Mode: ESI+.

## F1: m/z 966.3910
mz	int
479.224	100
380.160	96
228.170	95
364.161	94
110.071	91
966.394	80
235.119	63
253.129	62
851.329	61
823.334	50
By mass alone: 110.071 C5H8N3+. Commonly read as 110.071 (histidine immonium), though other structures fit. No confident formula. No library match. Retention 150 s.

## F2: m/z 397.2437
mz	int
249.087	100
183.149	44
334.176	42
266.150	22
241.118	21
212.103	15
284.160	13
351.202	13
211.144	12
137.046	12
Precursor loses C2H6O to 351.202. By mass alone: 137.046 C5H5N4O+. No confident formula. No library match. Retention 151 s.

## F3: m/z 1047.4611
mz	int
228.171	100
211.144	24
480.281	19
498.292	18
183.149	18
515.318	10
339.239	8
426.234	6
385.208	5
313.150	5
Best ion formula, uncertain: C50H64N12NaO12+. This ion alone may not settle the call. Retention 154 s.
Annotated peaks: 339.239 C17H31N4O3+ | 228.171 C11H22N3O2+ | 211.144 C11H19N2O2+ | 183.149 C10H19N2O+

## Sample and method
Source: Streptomyces sp.
Instrument: Q Exactive
Method: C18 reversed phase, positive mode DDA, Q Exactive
Time: 14 days
Material: culture extract
Extract: methanol
Medium: ISP-2 agar
Title: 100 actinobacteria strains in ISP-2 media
